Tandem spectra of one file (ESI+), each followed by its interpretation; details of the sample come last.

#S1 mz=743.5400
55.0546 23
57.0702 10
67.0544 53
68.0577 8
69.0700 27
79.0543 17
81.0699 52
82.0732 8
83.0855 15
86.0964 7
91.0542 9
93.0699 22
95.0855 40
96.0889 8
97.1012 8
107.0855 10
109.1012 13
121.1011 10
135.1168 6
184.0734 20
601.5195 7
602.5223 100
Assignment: Losses from the precursor: C2H8NO4P to 602.5223. By mass alone: 135.1168 C10H15+, 121.1011 C9H13+, 109.1012 C8H13+, 107.0855 C8H11+, 97.1012 C7H13+, 95.0855 C7H11+, 93.0699 C7H9+, 91.0542 C7H7+, 86.0964 C5H12N+, 83.0855 C6H11+, 81.0699 C6H9+, 79.0543 C6H7+, 69.0700 C5H9+, 67.0544 C5H7+, 57.0702 C4H9+, 55.0546 C4H7+. Tentative formulas, best first: C40H75N2O10+ 0.11. Elutes at 3.7 min.

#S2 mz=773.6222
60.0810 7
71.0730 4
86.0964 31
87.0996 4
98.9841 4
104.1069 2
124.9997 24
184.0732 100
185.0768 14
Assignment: Likely the lipid PC O-36:2 (C44H86NO7P, [M+H]+). The selected precursor is its M+1 isotope peak. (p = 0.77). Elutes at 3.7 min.

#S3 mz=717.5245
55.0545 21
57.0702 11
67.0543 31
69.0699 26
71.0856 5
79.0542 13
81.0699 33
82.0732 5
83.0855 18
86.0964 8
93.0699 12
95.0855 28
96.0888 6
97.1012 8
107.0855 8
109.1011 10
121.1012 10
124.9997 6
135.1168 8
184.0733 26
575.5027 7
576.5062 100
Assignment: The ion is C39H75NO8P+. The selected precursor is its M+1 isotope peak. (p = 0.97). Elutes at 3.7 min.

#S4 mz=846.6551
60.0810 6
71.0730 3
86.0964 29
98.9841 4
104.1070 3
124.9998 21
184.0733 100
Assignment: By mass alone: 86.0964 C5H12N+, 60.0810 C3H10N+. Elutes at 3.8 min.

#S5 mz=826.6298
60.0810 6 C3H10N+
71.0731 4
86.0964 29 C5H12N+
98.9842 4 H4O4P+
104.1071 2
124.9998 21 C2H6O4P+
184.0734 100 C5H15NO4P+
Assignment: Ion formula probably C47H89NO8P+. Likely class: Glycerophospholipids. (p = 0.87). Elutes at 3.9 min.

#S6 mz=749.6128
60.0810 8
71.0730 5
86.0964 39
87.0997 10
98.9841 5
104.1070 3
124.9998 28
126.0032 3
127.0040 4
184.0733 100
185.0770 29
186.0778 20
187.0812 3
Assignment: By mass alone: 86.0964 C5H12N+, 60.0810 C3H10N+. Elutes at 3.9 min.

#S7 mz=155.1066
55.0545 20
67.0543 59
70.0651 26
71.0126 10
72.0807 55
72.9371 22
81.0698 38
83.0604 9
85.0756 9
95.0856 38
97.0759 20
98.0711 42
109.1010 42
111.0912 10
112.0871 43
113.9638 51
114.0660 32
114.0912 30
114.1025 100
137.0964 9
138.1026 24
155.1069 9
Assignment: Losses from the precursor: CH2O2 to 109.1010, C2H4O2 to 95.0856. By mass alone: 138.1026 C7H12N3+, 137.0964 C9H13O+, 114.1025 C5H12N3+, 114.0912 C6H12NO+, 114.0660 C4H8N3O+, 112.0871 C5H10N3+, 111.0912 C6H11N2+, 109.1010 C8H13+, 98.0711 C4H8N3+, 97.0759 C5H9N2+, 95.0856 C7H11+, 85.0756 C4H9N2+, 83.0604 C4H7N2+, 81.0698 C6H9+, 71.0126 C3H3O2+, 67.0543 C5H7+, 55.0545 C4H7+. Elutes at 4.0 min.

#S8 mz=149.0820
56.0354 2
65.0386 10 C5H5+ (C2H4N4 lost)
67.0293 31 C3H3N2+ (C4H6N2 lost)
68.0495 3 C4H6N+ (C3H3N3 lost)
81.0445 9 C4H5N2+ (C3H4N2 lost)
93.0335 3
93.0697 3
95.0608 3 C5H7N2+ (C2H2N2 lost)
106.0401 10 C5H4N3+ (C2H5N lost)
107.0604 13 C6H7N2+ (CH2N2 lost)
108.0562 4 C5H6N3+ (C2H3N lost)
108.0686 18 C6H8N2+•
121.0282 25
121.0394 5
122.0713 28 C6H8N3+ (HCN lost)
132.0546 4 C7H6N3+ (NH3 lost)
140.0818 6
149.0819 100 C7H9N4+ (precursor)
Assignment: Likely formula C7H8N4 ([M+H]+, ion C7H9N4+). (p = 0.85). Elutes at 4.1 min.
Possible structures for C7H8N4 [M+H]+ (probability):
- 5,7-dimethyl-[1,2,4]triazolo[1,5-a]pyrimidine, Cc1cc(C)n2ncnc2n1: 0.12
- (4,6-Dimethylpyrimidin-2-yl)cyanamide, Cc1cc(C)nc(NC#N)n1: 0.06
- 5,7-Dimethyl-[1,2,4]triazolo[4,3-a]pyrimidine, Cc1cc(C)n2cnnc2n1: 0.04
- none of these: 0.78

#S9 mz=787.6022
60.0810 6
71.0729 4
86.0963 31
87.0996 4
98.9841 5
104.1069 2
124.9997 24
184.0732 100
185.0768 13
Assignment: The ion is C44H85NO8P+. The selected precursor is its M+1 isotope peak. (p = 0.95). Elutes at 4.1 min.

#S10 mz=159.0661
66.0338 6 C4H4N+ (C4H3N3 lost)
67.0290 4
68.0497 5
79.0291 14 C4H3N2+ (C4H4N2 lost)
81.0445 2
91.0541 4
93.0447 20 C5H5N2+ (C3H2N2 lost)
105.0697 6
107.0603 4
119.0856 5
120.0556 100 C6H6N3+ (C2HN lost)
121.0635 62
134.0714 20
138.0661 13
144.0808 2
Assignment: Ion formula probably C8H7N4+. Another ion of the same compound would help confirm this. (p = 0.76). Elutes at 4.3 min.

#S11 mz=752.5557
55.0545 39 C4H7+
57.0701 19 C4H9+
67.0543 93 C5H7+
69.0699 41 C5H9+
79.0542 61 C6H7+
81.0698 79 C6H9+
83.0854 19 C6H11+
91.0541 65 C7H7+
93.0698 63 C7H9+
95.0854 59 C7H11+
105.0698 34 C8H9+
107.0854 28 C8H11+
109.1010 18 C8H13+
119.0854 25 C9H11+
121.1011 27 C9H13+
131.0854 18 C10H11+
361.2731 73 C23H37O3+
363.2887 100 C23H39O3+
389.3045 36 C25H41O3+
390.2762 36 C20H41NO4P+
392.2918 32 C20H43NO4P+
611.5388 17 C41H71O3+ (C2H8NO4P lost)
Assignment: Likely the lipid PE O-38:5 (C43H78NO7P, [M+H]+). (p = 0.86). Elutes at 4.5 min.

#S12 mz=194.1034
56.0496 19 C3H6N+ (C5H6N4O lost)
58.0653 17 C3H8N+ (C5H4N4O lost)
69.0447 17 C3H5N2+ (C5H7N3O lost)
70.0652 17 C4H8N+ (C4H4N4O lost)
81.0447 76 C4H5N2+ (C4H7N3O lost)
83.0489 17
96.0805 24 C6H10N+ (C2H2N4O lost)
107.0488 20
110.0711 16 C5H8N3+ (C3H4N2O lost)
111.0913 18 C6H11N2+ (C2HN3O lost)
112.0865 21 C5H10N3+ (C3H2N2O lost)
114.0661 100 C4H8N3O+ (C4H4N2 lost)
123.0661 22 C5H7N4+ (C3H5NO lost)
135.0439 60
136.0871 32 C7H10N3+ (CH2N2O lost)
152.1180 18
153.0406 22
153.1134 25
153.1259 9
166.1084 69 C7H12N5+ (CO lost)
177.1130 18
194.1028 28 C8H12N5O+ (precursor)
Assignment: Ion formula probably C8H12N5O+. (p = 0.53). Elutes at 4.5 min.

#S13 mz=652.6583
55.0543 11 C4H7+
57.0700 20 C4H9+
60.0445 38 C2H6NO+
67.0541 30 C5H7+
69.0699 10 C5H9+
70.0651 19 C4H8N+
71.0856 5 C5H11+
81.0697 38 C6H9+
83.0850 7 C6H11+
95.0856 38 C7H11+
97.1010 8 C7H13+
109.1011 11 C8H13+
164.9097 4
254.2821 6
266.2840 43 C18H36N+
284.2940 68 C18H38NO+
299.1270 6
302.3047 19 C18H40NO2+
368.3894 34 C24H50NO+
634.6467 100
Assignment: Likely the lipid Cer 42:0;O2 (C42H85NO3, [M+H]+). (p = 0.72). Elutes at 4.5 min.

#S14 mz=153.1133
55.0546 20 C4H7+ (C3H6N4 lost)
67.0544 15 C5H7+ (C2H6N4 lost)
68.0496 9 C4H6N+ (C3H7N3 lost)
69.0449 7 C3H5N2+ (C4H8N2 lost)
69.0700 12 C5H9+ (C2H4N4 lost)
70.0652 27 C4H8N+ (C3H5N3 lost)
71.0604 9 C3H7N2+ (C4H6N2 lost)
79.0543 24
81.0698 7
83.0491 100
85.0760 17 C4H9N2+ (C3H4N2 lost)
93.0698 25
95.0603 23 C5H7N2+ (C2H6N2 lost)
97.0648 17
107.0853 10
110.0349 21
110.0713 34 C5H8N3+ (C2H5N lost)
111.0795 20
111.0916 28 C6H11N2+ (CH2N2 lost)
112.0869 77 C5H10N3+ (C2H3N lost)
136.0869 26 C7H10N3+ (NH3 lost)
153.1135 71 C7H13N4+ (precursor)
Assignment: The ion is C7H13N4+. (p = 0.99). Elutes at 4.7 min.

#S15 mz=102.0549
56.0498 100 C3H6N+ (CH2O2 lost)
57.0339 12 C3H5O+ (CH3NO lost)
57.0450 44
57.0702 18
58.0654 22 C3H8N+ (CO2 lost)
59.0606 13
59.0731 10
60.0446 45 C2H6NO+ (C2H2O lost)
60.0638 13
61.0397 4
72.0444 4
72.0808 2
74.0238 4 C2H4NO2+ (C2H4 lost)
74.0602 16 C3H8NO+ (CO lost)
74.0964 8
84.0444 24 C4H6NO+ (H2O lost)
84.0809 6
85.0284 94 C4H5O2+ (NH3 lost)
87.0678 51
102.0551 41 C4H8NO2+ (precursor)
Assignment: The ion is C4H8NO2+. This scan alone may not settle the call. (p = 0.98). Elutes at 4.7 min.
Possible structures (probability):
- Homoserine lactone, NC1CCOC1=O as [M+H]+: 0.11
- 2-aminobut-3-enoic acid, C=CC(N)C(=O)O as [M+H]+: 0.05
- 4-aminooxolan-2-one, NC1COC(=O)C1 as [M+H]+: 0.05
- .gamma.-Amino-.beta.-hydroxybutyric acid, NCC(O)CC(=O)O as [M+H-H2O]+: 0.05
- 5-aminooxolan-2-one, NC1CCC(=O)O1 as [M+H]+: 0.04
- none of these: 0.70

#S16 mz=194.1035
54.0341 16 C3H4N+ (C5H8N4O lost)
56.0496 14 C3H6N+ (C5H6N4O lost)
58.0654 37 C3H8N+ (C5H4N4O lost)
70.0650 16 C4H8N+ (C4H4N4O lost)
81.0447 64 C4H5N2+ (C4H7N3O lost)
83.0492 14
83.0602 19 C4H7N2+ (C4H5N3O lost)
95.0602 14 C5H7N2+ (C3H5N3O lost)
96.0807 22 C6H10N+ (C2H2N4O lost)
110.0713 24 C5H8N3+ (C3H4N2O lost)
111.0915 24 C6H11N2+ (C2HN3O lost)
112.0870 34 C5H10N3+ (C3H2N2O lost)
114.0662 91 C4H8N3O+ (C4H4N2 lost)
123.0664 15 C5H7N4+ (C3H5NO lost)
135.0440 100
136.0869 47 C7H10N3+ (CH2N2O lost)
151.0974 27 C7H11N4+ (HNCO lost)
153.0402 14
153.1134 23
166.1090 67 C7H12N5+ (CO lost)
177.1130 24
194.1033 26 C8H12N5O+ (precursor)
Assignment: Ion formula probably C8H12N5O+. The call may need more than this one scan. (p = 0.81). Elutes at 5.0 min.

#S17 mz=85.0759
56.0497 4 C3H6N+ (CH3N lost)
57.0450 6 C2H5N2+ (C2H4 lost)
57.0530 1
58.0654 14 C3H8N+ (HCN lost)
67.0543 1
68.0496 28 C4H6N+ (NH3 lost)
85.0760 100 C4H9N2+ (precursor)
Assignment: The ion is C4H9N2+. This scan alone may not settle the call. (p = 0.98). Elutes at 5.1 min.

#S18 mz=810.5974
57.0701 11 C4H9+
60.0810 6 C3H10N+
67.0544 10 C5H7+
69.0700 10 C5H9+
71.0730 14
71.0855 7 C5H11+
81.0699 12 C6H9+
83.0856 6 C6H11+
86.0964 76 C5H12N+
93.0698 4
95.0855 13 C7H11+
97.1011 5 C7H13+
98.9842 4 H4O4P+
109.1013 6 C8H13+
124.9998 24 C2H6O4P+
146.9817 60
184.0733 100 C5H15NO4P+
264.2685 7 C18H34N+
605.5509 5 C39H73O4+
627.5323 19 C41H71O4+ (C5H14NO4P lost)
751.5232 9
810.6000 9 C46H85NO8P+ (precursor)
Assignment: Likely formula C46H84NO8P ([M+H]+, ion C46H85NO8P+). This scan alone may not settle the call. (p = 0.83). Elutes at 5.2 min.

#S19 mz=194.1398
56.0497 16 C3H6N+ (C6H10N4 lost)
58.0655 33 C3H8N+ (C6H8N4 lost)
81.0447 77 C4H5N2+ (C5H11N3 lost)
83.0491 18
83.0603 25 C4H7N2+ (C5H9N3 lost)
96.0807 27 C6H10N+ (C3H6N4 lost)
107.0489 18
109.0759 16 C6H9N2+ (C3H7N3 lost)
110.0715 25 C5H8N3+ (C4H8N2 lost)
111.0918 25 C6H11N2+ (C3H5N3 lost)
112.0870 27 C5H10N3+ (C4H6N2 lost)
114.0662 100
123.0663 14 C5H7N4+ (C4H9N lost)
135.0440 79
136.0869 56 C7H10N3+ (C2H6N2 lost)
151.0972 19 C7H11N4+ (C2H5N lost)
152.1177 19 C8H14N3+ (CH2N2 lost)
153.0406 17
153.1136 28 C7H13N4+ (C2H3N lost)
166.1088 68 C7H12N5+ (C2H4 lost)
177.1135 26
194.1403 61 C9H16N5+ (precursor)
Assignment: Likely formula C9H15N5 ([M+H]+, ion C9H16N5+). (p = 0.71). Elutes at 5.4 min.
Possible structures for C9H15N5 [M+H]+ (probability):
- Alvameline, CCn1nnc(C2=CCCN(C)C2)n1: 0.08
- CC1=NC2NC3NC(C)=NC3CC2N1: 0.04
- none of these: 0.88

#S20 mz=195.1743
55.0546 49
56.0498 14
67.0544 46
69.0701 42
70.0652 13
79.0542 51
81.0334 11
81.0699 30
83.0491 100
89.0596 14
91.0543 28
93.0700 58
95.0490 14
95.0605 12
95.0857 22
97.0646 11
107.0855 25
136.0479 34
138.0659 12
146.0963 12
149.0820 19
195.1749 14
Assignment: By mass alone: 107.0855 C8H11+, 97.0646 C6H9O+, 95.0857 C7H11+, 95.0490 C6H7O+, 93.0700 C7H9+, 83.0491 C5H7O+, 81.0699 C6H9+, 81.0334 C5H5O+, 79.0542 C6H7+, 69.0701 C5H9+, 67.0544 C5H7+, 55.0546 C4H7+. Elutes at 5.5 min.

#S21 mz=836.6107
60.0808 4
67.0543 21 C5H7+
69.0699 16 C5H9+
71.0729 20
71.0855 7 C5H11+
79.0542 7 C6H7+
81.0699 25 C6H9+
83.0853 11 C6H11+
86.0964 100 C5H12N+
93.0698 6 C7H9+
95.0856 23 C7H11+
97.1011 8 C7H13+
98.9842 4
109.1012 8 C8H13+
124.9999 22
135.1167 3
146.9817 93 C2H5NaO4P+
184.0735 66
631.5624 6 C39H76NaO4+
653.5483 42
777.5369 19
836.6133 16 C46H88NNaO8P+ (precursor)
Assignment: Likely the lipid PC 38:2 (C46H88NO8P, [M+Na]+). Another ion of the same compound would help confirm this. (p = 0.78). Elutes at 5.5 min.

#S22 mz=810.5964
57.0701 14 C4H9+
60.0810 6 C3H10N+
67.0543 17 C5H7+
69.0699 13 C5H9+
71.0730 21
71.0856 9 C5H11+
81.0699 16 C6H9+
83.0855 10 C6H11+
85.1011 5 C6H13+
86.0964 100 C5H12N+
93.0698 6 C7H9+
95.0855 18 C7H11+
97.1012 6 C7H13+
109.1012 8 C8H13+
124.9998 24 C2H6O4P+
146.9816 93
184.0733 87 C5H15NO4P+
185.0771 6
605.5501 7 C39H73O4+
627.5315 29
751.5225 13
810.5974 12 C46H85NO8P+ (precursor)
Assignment: Likely formula C46H84NO8P ([M+H]+, ion C46H85NO8P+). This scan alone may not settle the call. (p = 0.74). Elutes at 5.6 min.

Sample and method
Sample origin: Mus musculus
MS platform: Q Exactive
Preparation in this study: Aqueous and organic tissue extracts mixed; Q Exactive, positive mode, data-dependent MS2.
Extract: aqueous and organic extracts mixed
Method: Q Exactive, positive mode, ddMS2
Material: oesophagus tissue
Data set: Mice GIMap Oesophagus Positive
Repository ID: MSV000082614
